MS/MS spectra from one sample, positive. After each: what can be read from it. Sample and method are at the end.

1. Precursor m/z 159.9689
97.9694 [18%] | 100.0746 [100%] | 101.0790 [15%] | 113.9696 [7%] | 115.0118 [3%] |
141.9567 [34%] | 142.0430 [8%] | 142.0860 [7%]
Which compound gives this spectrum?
Reads as inorganic or metal-containing ion. Estimated probability 0.80. RT 49 s.

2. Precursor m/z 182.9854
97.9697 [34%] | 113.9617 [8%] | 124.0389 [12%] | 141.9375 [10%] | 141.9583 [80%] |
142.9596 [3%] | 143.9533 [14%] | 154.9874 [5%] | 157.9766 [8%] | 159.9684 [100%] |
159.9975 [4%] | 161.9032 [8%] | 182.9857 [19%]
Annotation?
Reads as inorganic or metal-containing ion. Estimated probability 0.80. RT 50 s.

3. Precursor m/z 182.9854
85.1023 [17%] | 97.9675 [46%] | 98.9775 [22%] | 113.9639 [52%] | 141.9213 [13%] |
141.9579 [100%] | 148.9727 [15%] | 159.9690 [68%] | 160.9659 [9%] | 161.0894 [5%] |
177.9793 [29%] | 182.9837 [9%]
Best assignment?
Reads as inorganic or metal-containing ion. Estimated probability 0.80. RT 51 s.

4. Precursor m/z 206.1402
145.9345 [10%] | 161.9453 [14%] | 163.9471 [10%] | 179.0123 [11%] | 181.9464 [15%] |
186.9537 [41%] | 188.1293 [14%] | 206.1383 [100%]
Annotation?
Composition C9H20NO4+; not identified further. A better scan would help confirm this. RT 52 s.

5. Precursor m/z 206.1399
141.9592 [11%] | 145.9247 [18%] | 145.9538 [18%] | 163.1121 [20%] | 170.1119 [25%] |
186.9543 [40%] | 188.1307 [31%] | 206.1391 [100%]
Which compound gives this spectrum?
Composition C9H20NO4+; not identified further. A better scan would help confirm this. RT 54 s.

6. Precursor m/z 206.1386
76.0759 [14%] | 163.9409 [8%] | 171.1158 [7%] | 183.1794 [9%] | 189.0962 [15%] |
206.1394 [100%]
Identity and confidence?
Best ion formula, uncertain: C9H20NO4+. RT 61 s.

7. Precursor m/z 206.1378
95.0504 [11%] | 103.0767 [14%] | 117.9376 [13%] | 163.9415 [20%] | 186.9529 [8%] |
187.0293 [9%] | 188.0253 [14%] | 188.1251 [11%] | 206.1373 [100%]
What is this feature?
Best ion formula, uncertain: C9H20NO4+. A better scan would help confirm this. RT 62 s.

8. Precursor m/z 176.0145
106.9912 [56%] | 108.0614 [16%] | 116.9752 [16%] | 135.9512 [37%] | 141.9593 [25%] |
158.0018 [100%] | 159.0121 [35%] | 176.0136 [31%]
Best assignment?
Reads as inorganic or metal-containing ion. A better scan would help confirm this. Estimated probability 0.77. RT 63 s.

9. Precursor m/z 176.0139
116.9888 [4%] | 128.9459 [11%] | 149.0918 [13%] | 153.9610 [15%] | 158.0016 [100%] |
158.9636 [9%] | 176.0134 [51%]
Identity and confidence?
Likely iron adduct ion: FeC5H12O3+. A better scan would help confirm this. Estimated probability 0.65. RT 71 s.

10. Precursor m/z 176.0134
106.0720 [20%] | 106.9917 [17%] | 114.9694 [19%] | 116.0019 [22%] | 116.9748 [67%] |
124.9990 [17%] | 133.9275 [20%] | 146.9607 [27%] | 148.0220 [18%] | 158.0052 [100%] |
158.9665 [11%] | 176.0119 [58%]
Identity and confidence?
Likely iron adduct ion: FeC5H12O3+. A better scan would help confirm this. Estimated probability 0.74. RT 77 s.

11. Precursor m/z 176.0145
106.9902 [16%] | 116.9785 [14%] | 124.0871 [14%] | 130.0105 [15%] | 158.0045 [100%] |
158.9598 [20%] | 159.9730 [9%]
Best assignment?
Likely iron adduct ion: FeC5H12O3+. A better scan would help confirm this. Estimated probability 0.68. RT 81 s.

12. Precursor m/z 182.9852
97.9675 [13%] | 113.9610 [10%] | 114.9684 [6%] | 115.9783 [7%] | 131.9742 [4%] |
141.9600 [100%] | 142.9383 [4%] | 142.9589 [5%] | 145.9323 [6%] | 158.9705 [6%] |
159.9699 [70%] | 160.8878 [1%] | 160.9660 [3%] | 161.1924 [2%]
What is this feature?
Reads as inorganic or metal-containing ion. Estimated probability 0.80. RT 82 s.

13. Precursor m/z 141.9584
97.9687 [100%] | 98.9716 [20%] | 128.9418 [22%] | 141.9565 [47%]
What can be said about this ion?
Reads as inorganic or metal-containing ion. A better scan would help confirm this. Estimated probability 0.75. RT 84 s.

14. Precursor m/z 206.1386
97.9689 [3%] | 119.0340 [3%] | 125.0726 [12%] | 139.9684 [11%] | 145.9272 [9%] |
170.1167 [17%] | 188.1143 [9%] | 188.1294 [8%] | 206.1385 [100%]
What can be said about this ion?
C9H20NO4+; most likely C9H19NO4 as [M+H]+. No structure assigned. RT 84 s.

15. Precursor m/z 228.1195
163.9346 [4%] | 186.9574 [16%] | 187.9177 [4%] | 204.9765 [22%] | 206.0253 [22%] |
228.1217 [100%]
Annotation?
Best ion formula, uncertain: C9H19NNaO4+. This ion alone may not settle the call. RT 85 s.

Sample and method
Organism or sample type: Homo sapiens
Acquired on: maXis
Preparation in this study: Saliva extracted with methanol-water (4:1); reverse-phase C18 LC-MS/MS, positive electrospray ionisation, maXis QTOF; features processed with MZmine2 and GNPS.
Extract: methanol-water (4:1)
Material: saliva
Method: C18 reverse phase, ESI positive, maXis
Clinical group: severe dental caries
Dentition stage: Mixed
Dataset: Children Saliva
Repository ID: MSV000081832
